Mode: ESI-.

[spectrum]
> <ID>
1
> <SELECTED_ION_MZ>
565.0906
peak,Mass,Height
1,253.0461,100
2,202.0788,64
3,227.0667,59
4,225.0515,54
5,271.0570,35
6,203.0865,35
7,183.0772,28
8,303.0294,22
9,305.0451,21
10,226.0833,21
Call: Not annotated. RT = 291 s Energy setting: 30.

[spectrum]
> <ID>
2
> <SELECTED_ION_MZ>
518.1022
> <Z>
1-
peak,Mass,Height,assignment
1,224.0677,100,C9H10N3O4-
2,202.0788,56,
3,203.0867,34,
4,180.0776,32,C8H10N3O2-
5,227.0673,27,
6,258.0551,23,
7,256.0397,17,
8,105.9967,16,C2H4NO2S-
9,183.0784,15,C8H11N2O3-
10,113.0355,11,C4H5N2O2-
Call: C18H24N5O9S2-; most likely C18H25N5O9S2 as [M-H]-. No structure assigned. RT = 282 s Energy setting: 30.
Chance of each structure for C18H25N5O9S2 [M-H]-: N#CCCC(=O)NC(CSSCC(NC(=O)CCC=O)C(=O)NCC(=O)O)C(=O)NCC(=O)O (in silico): 13% | other: 87%

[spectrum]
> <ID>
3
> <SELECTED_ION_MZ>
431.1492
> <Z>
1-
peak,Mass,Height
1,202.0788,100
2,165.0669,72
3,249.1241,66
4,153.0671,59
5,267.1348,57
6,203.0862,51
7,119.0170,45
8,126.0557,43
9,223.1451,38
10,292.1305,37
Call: Tentative formulas, best first: C18H27N2O8S-, score 0.78. Top candidate: [M-H]- of C18H28N2O8S. Assuming C18H27N2O8S-: assigned ions: 267.1348 C13H19N2O4-, 249.1241 C13H17N2O3-, 223.1451 C12H19N2O2-, 165.0669 C8H9N2O2-, 153.0671 C7H9N2O2-, 126.0557 C6H8NO2-, 119.0170 C4H7O2S-. RT = 293 s Energy setting: 30.

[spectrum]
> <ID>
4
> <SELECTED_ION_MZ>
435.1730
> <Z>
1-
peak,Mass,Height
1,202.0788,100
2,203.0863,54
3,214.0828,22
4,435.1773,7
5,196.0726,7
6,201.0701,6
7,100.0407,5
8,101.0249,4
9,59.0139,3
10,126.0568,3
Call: Composition C16H27N4O10-; not identified further. A better scan would help confirm this. RT = 295 s Energy setting: 30.

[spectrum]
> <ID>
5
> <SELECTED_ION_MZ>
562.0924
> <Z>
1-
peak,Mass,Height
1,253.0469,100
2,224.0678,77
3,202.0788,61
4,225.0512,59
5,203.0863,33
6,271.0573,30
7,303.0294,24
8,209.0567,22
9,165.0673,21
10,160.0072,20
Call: Tentative formulas, best first: C16H25N3O17P-, score 0.11. RT = 286 s Energy setting: 30.

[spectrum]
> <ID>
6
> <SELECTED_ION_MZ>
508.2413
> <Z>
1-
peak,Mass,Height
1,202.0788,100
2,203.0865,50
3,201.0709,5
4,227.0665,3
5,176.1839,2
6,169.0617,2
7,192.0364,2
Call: Unknown. RT = 295 s Energy setting: 30.

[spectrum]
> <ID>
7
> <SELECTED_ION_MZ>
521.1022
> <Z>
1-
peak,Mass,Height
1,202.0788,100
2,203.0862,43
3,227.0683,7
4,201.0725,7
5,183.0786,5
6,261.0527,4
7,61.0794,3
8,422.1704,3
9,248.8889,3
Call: Tentative formulas, best first: C15H26N2O16P-, score 0.29. RT = 285 s Energy setting: 30.

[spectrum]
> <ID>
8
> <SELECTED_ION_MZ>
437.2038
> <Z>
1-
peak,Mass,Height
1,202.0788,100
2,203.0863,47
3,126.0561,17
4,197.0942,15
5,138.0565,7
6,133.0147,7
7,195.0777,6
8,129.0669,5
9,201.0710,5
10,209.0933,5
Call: Not annotated. RT = 288 s Energy setting: 30.

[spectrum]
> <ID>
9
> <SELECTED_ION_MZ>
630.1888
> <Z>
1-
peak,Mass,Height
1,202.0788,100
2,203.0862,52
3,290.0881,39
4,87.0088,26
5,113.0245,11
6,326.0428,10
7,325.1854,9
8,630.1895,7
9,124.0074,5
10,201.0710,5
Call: Tentative formulas, best first: C26H37N3O11PS-, score 0.28. RT = 289 s Energy setting: 30.

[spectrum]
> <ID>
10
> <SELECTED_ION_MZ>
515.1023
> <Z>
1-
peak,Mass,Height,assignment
1,224.0677,100,C9H10N3O4-
2,202.0788,58,
3,180.0778,35,C8H10N3O2-
4,203.0860,33,
5,258.0560,21,
6,149.0359,15,C7H5N2O2-
7,256.0399,14,
8,105.9967,13,C2H4NO2S-
9,113.0355,12,C4H5N2O2-
10,143.0464,9,C5H7N2O3-
Call: C18H23N6O8S2-; most likely C18H24N6O8S2 as [M-H]-. No structure assigned. RT = 281 s Energy setting: 30.
Chance of each structure for C18H24N6O8S2 [M-H]-: N#CCCC(=O)NC(CSSCC(NC(=O)CCC#N)C(=O)NCC(=O)O)C(=O)NCC(=O)O (in silico): 13% | other: 87%

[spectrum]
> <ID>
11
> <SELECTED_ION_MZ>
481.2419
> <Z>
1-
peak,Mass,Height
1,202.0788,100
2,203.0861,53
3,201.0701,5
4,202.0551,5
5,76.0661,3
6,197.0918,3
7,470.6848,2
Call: Unknown. RT = 284 s Energy setting: 30.

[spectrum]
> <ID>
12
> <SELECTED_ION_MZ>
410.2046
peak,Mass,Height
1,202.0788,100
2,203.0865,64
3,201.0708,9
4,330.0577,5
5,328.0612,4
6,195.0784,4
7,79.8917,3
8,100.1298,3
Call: No annotation. RT = 294 s Energy setting: 30.

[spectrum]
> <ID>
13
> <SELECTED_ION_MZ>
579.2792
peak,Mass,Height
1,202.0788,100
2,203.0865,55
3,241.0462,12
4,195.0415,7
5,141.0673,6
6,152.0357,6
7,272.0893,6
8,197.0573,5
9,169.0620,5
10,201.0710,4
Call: Tentative formulas, best first: C24H44N4O10P-, score 0.56. Top candidate: [M-H]- of C24H45N4O10P. Assuming C24H44N4O10P-: fragment formulas: 241.0462 C9H9N2O6-, 197.0573 C8H9N2O4-, 195.0415 C8H7N2O4-, 169.0620 C7H9N2O3-, 152.0357 C7H6NO3-, 141.0673 C6H9N2O2-. RT = 283 s Energy setting: 30.

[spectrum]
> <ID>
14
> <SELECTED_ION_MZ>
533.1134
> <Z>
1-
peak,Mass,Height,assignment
1,224.0676,100,C9H10N3O4-
2,202.0788,90,
3,128.0354,60,C5H6NO3-
4,203.0863,47,
5,272.0889,35,
6,143.0463,28,C5H7N2O3-
7,242.0785,27,
8,197.0568,22,C8H9N2O4-
9,180.0776,20,C8H10N3O2-
10,228.0447,18,
Call: Ion formula probably C18H25N6O9S2-. Another ion of the same compound would help confirm this. RT = 283 s Energy setting: 30.

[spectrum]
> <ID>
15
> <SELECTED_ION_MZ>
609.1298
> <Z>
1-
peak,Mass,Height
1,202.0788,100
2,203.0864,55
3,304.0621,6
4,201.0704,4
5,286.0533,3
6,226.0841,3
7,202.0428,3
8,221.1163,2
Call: Tentative formulas, best first: C17H30N4O18P-, score 0.11. RT = 296 s Energy setting: 30.

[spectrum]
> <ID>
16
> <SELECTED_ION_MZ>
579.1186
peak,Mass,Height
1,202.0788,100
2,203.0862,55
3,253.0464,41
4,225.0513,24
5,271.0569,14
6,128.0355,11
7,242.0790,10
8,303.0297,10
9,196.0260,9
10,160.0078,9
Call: No annotation. The spectrum may be mixed. RT = 292 s Energy setting: 30.

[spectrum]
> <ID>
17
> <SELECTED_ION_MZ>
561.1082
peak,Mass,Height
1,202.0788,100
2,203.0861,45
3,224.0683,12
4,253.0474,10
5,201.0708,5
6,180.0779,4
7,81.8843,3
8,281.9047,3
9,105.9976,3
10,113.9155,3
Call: Tentative formulas, best first: C16H26N4O16P-, score 0.12. RT = 293 s Energy setting: 30.

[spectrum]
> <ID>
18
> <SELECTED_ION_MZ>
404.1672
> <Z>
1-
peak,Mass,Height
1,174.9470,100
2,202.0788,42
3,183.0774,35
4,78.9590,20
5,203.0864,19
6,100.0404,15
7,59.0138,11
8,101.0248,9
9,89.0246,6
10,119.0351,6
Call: Not annotated. The spectrum may be mixed. RT = 283 s Energy setting: 30.

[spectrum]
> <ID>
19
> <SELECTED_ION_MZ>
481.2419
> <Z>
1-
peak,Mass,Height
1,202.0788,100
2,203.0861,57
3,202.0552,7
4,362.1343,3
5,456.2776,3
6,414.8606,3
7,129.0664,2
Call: Unassigned. RT = 295 s Energy setting: 30.

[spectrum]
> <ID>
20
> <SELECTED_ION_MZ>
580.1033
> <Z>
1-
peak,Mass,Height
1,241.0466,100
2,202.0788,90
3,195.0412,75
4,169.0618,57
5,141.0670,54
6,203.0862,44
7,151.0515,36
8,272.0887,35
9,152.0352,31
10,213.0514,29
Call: Tentative formulas, best first: C16H27N3O18P-, score 0.16. RT = 282 s Energy setting: 30.

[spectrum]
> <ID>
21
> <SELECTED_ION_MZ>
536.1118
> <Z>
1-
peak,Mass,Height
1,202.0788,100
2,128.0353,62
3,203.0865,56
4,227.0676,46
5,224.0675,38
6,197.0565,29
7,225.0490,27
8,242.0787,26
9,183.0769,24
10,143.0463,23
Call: Unknown. RT = 289 s Energy setting: 30.

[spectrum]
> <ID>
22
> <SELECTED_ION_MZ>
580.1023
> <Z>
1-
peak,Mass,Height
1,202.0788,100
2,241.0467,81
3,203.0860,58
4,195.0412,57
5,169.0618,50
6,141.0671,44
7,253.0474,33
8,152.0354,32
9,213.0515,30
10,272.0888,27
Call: No annotation. RT = 288 s Energy setting: 30.

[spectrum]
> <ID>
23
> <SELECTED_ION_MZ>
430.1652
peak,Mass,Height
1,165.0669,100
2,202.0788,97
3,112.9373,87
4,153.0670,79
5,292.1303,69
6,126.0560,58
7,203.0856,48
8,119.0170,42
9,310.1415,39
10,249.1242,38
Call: Not annotated. RT = 294 s Energy setting: 30.

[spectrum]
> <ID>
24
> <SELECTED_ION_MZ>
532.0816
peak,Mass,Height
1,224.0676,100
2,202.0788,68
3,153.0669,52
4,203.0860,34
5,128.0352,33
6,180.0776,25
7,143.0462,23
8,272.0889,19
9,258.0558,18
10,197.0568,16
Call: Unassigned. RT = 285 s Energy setting: 30.

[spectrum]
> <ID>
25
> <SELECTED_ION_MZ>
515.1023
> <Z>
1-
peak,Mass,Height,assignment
1,202.0788,100,
2,203.0862,52,
3,224.0675,17,C9H10N3O4-
4,202.1020,6,C8H16N3OS-
5,202.0550,6,C8H12NO3S-
6,201.0705,5,
7,180.0779,4,C8H10N3O2-
8,258.0570,4,
9,216.1496,3,
10,78.9594,3,
Call: C18H23N6O8S2-; most likely C18H24N6O8S2 as [M-H]-. No structure assigned. A better scan would help confirm this. RT = 293 s Energy setting: 30.
Chance of each structure for C18H24N6O8S2 [M-H]-: N#CCCC(=O)NC(CSSCC(NC(=O)CCC#N)C(=O)NCC(=O)O)C(=O)NCC(=O)O (in silico): 10% | other: 90%

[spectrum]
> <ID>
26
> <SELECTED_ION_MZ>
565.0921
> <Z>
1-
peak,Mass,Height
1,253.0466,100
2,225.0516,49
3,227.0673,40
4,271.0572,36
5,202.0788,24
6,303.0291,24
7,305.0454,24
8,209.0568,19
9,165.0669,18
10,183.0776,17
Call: Tentative formulas, best first: C27H21N2O10S-, score 0.39. RT = 286 s Energy setting: 30.

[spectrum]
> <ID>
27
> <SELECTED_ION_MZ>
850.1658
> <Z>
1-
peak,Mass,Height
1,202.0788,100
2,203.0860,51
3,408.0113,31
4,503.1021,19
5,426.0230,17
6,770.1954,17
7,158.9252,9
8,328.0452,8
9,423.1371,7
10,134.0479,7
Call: [M-H]- of C26H44N7O17P3S; a weak lead is pentanoyl-CoA, CCCCC(=O)SCCNC(=O)CCNC(=O)C(O)C(C)(C)COP(=O)(O)OP(=O)(O)OCC1OC(n2cnc3c(N)ncnc32)C(O)C1OP(=O)(O)O or something close to it. RT = 289 s Energy setting: 30.
Chance of each structure for C26H44N7O17P3S [M-H]-: methylbutanoyl-CoA, CCC(C)C(=O)SCCNC(=O)CCNC(=O)C(O)C(C)(C)COP(=O)(O)OP(=O)(O)OCC1OC(n2cnc3c(N)ncnc32)C(O)C1OP(=O)(O)O: 18% | pentanoyl-CoA, CCCCC(=O)SCCNC(=O)CCNC(=O)C(O)C(C)(C)COP(=O)(O)OP(=O)(O)OCC1OC(n2cnc3c(N)ncnc32)C(O)C1OP(=O)(O)O: 10% | Pivalyl-Coenzyme A, CC(C)(C)C(=O)SCCNC(=O)CCNC(=O)C(O)C(C)(C)COP(=O)(O)OP(=O)(O)OCC1OC(n2cnc3c(N)ncnc32)C(O)C1OP(=O)(O)O: 3% | isovaleryl-coenzyme A, CC(C)CC(=O)SCCNC(=O)CCNC(=O)C(O)C(C)(C)COP(=O)(O)OP(=O)(O)OCC1OC(n2cnc3c(N)ncnc32)C(O)C1OP(=O)(O)O: 3% | other: 66%

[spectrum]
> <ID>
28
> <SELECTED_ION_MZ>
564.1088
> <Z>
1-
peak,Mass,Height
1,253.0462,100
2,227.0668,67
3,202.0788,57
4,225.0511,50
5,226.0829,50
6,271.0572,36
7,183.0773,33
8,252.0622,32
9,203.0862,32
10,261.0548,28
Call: No confident match or formula. RT = 291 s Energy setting: 30.

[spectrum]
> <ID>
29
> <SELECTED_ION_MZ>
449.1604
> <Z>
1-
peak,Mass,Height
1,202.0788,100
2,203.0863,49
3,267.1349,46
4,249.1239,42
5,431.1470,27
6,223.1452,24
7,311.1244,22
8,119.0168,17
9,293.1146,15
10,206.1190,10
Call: No confident match or formula. RT = 292 s Energy setting: 30.

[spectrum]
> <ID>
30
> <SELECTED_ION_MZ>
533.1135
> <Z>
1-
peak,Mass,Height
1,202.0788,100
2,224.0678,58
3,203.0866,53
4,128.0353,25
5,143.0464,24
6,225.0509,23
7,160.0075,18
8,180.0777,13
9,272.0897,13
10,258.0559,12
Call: Unassigned. RT = 296 s Energy setting: 30.

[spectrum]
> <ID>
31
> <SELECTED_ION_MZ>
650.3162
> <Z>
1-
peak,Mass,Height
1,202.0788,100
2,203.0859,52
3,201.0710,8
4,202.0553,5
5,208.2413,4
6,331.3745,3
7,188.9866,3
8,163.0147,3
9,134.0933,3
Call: Unknown. RT = 292 s Energy setting: 30.

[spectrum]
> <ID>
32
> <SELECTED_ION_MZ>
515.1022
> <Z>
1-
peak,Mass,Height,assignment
1,202.0788,100,
2,203.0866,50,
3,224.0679,38,C9H10N3O4-
4,180.0779,10,C8H10N3O2-
5,258.0546,7,
6,201.0710,5,
7,256.0390,3,
8,105.9971,3,
9,126.0889,3,
10,118.0043,3,
Call: C18H23N6O8S2-; most likely C18H24N6O8S2 as [M-H]-. No structure assigned. A better scan would help confirm this. RT = 287 s Energy setting: 30.
Chance of each structure for C18H24N6O8S2 [M-H]-: N#CCCC(=O)NC(CSSCC(NC(=O)CCC#N)C(=O)NCC(=O)O)C(=O)NCC(=O)O (in silico): 10% | other: 90%

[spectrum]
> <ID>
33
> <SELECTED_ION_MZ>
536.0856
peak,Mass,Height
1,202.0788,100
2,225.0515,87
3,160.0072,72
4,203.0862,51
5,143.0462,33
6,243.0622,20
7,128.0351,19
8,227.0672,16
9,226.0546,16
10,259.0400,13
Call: Unknown. The spectrum may be mixed. RT = 291 s Energy setting: 30.

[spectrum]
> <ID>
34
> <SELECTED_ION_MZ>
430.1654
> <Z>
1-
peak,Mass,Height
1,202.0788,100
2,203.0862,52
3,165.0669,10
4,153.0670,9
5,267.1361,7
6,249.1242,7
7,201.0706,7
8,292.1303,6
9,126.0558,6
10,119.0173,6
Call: Tentative formulas, best first: C18H28N3O7S-, score 0.74. Top candidate: [M-H]- of C18H29N3O7S. Assuming C18H28N3O7S-: main product ions: 292.1303 C14H18N3O4-, 267.1361 C13H19N2O4-, 249.1242 C13H17N2O3-, 165.0669 C8H9N2O2-, 153.0670 C7H9N2O2-, 126.0558 C6H8NO2-, 119.0173 C4H7O2S-. RT = 282 s Energy setting: 30.

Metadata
Instrument: Thermo Orbitrap Exploris 120
Study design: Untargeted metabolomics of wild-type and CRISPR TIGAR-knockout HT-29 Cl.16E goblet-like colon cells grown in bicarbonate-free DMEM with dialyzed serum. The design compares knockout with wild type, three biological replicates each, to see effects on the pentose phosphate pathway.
Run type: pooled QC
Run details: chromatography: HILIC; ACQUITY UPLC BEH Amide (150 x 2.1 mm, 1.7 μm); material: Tumor cells
Study: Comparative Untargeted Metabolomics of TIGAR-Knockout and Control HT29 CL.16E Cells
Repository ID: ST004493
